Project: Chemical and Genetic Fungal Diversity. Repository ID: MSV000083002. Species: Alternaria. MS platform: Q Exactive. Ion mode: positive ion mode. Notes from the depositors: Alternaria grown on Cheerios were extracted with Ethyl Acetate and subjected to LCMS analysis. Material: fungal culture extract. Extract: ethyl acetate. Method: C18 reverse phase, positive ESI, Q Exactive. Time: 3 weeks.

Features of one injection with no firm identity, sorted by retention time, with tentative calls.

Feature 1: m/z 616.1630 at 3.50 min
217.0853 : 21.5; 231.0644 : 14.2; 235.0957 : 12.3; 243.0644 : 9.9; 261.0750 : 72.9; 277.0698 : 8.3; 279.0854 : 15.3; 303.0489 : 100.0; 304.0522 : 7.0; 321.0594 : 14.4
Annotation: Likely formula C29H26O14 ([M+NH4]+, ion C29H30NO14+). A better scan would help confirm this.
Assigned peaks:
- 217.0853 C13H13O3+
- 231.0644 C13H11O4+
- 235.0957 C13H15O4+
- 243.0644 C14H11O4+
- 261.0750 C14H13O5+
- 277.0698 C14H13O6+
- 279.0854 C14H15O6+
- 303.0489 C15H11O7+
- 321.0594 C15H13O8+

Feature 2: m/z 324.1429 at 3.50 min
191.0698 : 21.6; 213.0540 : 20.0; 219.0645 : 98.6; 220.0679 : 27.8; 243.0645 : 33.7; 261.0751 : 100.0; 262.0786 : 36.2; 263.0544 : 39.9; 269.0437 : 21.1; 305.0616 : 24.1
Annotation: Ion formula probably C16H22NO6+.
Assigned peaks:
- 191.0698 C11H11O3+ (C5H11NO3 lost)
- 213.0540 C13H9O3+ (C3H13NO3 lost)
- 219.0645 C12H11O4+ (C4H11NO2 lost)
- 243.0645 C14H11O4+ (C2H11NO2 lost)
- 261.0751 C14H13O5+ (C2H9NO lost)

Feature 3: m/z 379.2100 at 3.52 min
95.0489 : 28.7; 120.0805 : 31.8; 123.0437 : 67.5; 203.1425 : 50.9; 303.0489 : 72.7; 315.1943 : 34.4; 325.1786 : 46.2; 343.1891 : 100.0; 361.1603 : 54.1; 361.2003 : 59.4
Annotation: Losses from the precursor: H2O to 361.2003, 2 H2O to 343.1891, 3 H2O to 325.1786, CH2O2 + H2O to 315.1943. Low-mass fragments fit 123.0437 C7H7O2+, 120.0805 C8H10N+, 95.0489 C6H7O+. Commonly read as 120.0805 (phenylalanine immonium), though other structures fit.

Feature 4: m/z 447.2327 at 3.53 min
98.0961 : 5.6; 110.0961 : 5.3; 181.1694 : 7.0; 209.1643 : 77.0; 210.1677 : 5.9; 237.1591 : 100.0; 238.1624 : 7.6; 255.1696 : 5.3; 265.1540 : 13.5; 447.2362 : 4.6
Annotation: Ranked ion formulas (unconfirmed): C20H35N2O9+, score 0.58. Assuming C20H35N2O9+: fragments: 265.1540 C14H21N2O3+, 255.1696 C13H23N2O3+, 237.1591 C13H21N2O2+, 209.1643 C12H21N2O+, 181.1694 C11H21N2+, 110.0961 C7H12N+, 98.0961 C6H12N+.

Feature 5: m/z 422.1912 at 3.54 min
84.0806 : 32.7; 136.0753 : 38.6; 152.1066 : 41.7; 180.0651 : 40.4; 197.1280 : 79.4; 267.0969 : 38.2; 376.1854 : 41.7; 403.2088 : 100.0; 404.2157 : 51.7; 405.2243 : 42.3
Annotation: Losses from the precursor: CH2O2 to 376.1854. Low-mass fragments fit 152.1066 C9H14NO+, 136.0753 C8H10NO+, 84.0806 C5H10N+. Commonly read as 136.0753 (tyrosine immonium), 84.0806 (lysine or pipecolate immonium), though other structures fit.

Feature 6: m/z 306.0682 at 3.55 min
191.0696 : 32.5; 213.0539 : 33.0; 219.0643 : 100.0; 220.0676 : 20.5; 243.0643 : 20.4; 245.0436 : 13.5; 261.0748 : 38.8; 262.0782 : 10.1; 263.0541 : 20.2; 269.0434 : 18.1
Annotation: Likely formula C15H12O7 ([M+H]+, ion C15H13O7+). What was isolated is the M+1 isotope of that ion.

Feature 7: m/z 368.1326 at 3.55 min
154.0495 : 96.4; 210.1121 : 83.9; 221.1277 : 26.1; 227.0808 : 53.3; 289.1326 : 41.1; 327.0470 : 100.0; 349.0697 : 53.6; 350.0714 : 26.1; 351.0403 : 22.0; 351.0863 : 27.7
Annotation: Ion formula probably C17H22NO8+. A better scan would help confirm this.

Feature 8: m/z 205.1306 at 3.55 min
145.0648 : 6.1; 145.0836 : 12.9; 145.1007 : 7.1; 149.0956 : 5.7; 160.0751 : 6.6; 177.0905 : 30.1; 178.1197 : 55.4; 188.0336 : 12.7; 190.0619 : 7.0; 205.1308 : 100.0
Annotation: Ion formula probably C10H18N2NaO+. A better scan would help confirm this.

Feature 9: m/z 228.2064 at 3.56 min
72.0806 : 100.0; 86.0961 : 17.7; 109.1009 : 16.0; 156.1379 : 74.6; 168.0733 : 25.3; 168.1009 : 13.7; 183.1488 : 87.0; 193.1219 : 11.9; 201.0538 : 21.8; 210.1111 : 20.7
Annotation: The ion is C12H26N3O+. A better scan would help confirm this.
Assigned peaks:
- 72.0806 C4H10N+ (C8H16N2O lost)
- 86.0961 C5H12N+ (C7H14N2O lost)
- 109.1009 C8H13+ (C4H13N3O lost)
- 156.1379 C9H18NO+ (C3H8N2 lost)
- 183.1488 C10H19N2O+ (C2H7N lost)

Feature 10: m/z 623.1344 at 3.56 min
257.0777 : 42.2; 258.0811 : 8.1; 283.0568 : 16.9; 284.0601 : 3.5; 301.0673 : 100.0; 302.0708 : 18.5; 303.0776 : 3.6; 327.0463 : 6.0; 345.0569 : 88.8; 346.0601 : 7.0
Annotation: Ion formula probably C29H28NaO14+. This ion alone may not settle the call.
Assigned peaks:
- 257.0777 C13H14NaO4+
- 283.0568 C14H12NaO5+
- 301.0673 C14H14NaO6+
- 327.0463 C15H12NaO7+
- 345.0569 C15H14NaO8+

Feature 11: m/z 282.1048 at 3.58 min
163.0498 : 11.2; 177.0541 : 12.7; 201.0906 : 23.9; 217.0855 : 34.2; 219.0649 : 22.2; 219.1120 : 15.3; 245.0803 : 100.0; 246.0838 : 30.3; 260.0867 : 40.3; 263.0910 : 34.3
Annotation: Ion formula probably C14H17O6+. What was isolated is the M+1 isotope of that ion.

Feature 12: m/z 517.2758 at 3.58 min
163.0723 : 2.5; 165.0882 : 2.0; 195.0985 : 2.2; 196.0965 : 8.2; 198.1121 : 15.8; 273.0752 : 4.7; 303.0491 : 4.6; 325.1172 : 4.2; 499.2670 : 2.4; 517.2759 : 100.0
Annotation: The ion is C27H42NaO8+. This ion alone may not settle the call.

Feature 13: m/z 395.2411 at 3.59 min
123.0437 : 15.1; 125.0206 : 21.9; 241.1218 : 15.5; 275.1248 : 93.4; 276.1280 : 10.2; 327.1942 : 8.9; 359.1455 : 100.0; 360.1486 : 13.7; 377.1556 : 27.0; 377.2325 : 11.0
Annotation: Ion formula probably C22H35O6+. A better scan would help confirm this. Some main peaks are unassigned, so the spectrum may be mixed.

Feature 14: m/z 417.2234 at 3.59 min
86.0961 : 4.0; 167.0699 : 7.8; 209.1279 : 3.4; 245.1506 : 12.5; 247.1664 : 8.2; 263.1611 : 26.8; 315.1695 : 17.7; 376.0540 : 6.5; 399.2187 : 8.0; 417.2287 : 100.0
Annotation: Low-mass fragments fit 86.0961 C5H12N+. Commonly read as 86.0961 (leucine or isoleucine immonium), though other structures fit.

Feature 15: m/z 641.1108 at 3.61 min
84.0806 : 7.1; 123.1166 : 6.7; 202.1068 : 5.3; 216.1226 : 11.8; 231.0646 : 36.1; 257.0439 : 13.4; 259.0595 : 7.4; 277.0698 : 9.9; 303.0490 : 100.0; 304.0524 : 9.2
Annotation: Ion formula probably C30H25O16+.
Assigned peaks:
- 231.0646 C13H11O4+
- 257.0439 C14H9O5+
- 259.0595 C14H11O5+
- 277.0698 C14H13O6+
- 303.0490 C15H11O7+
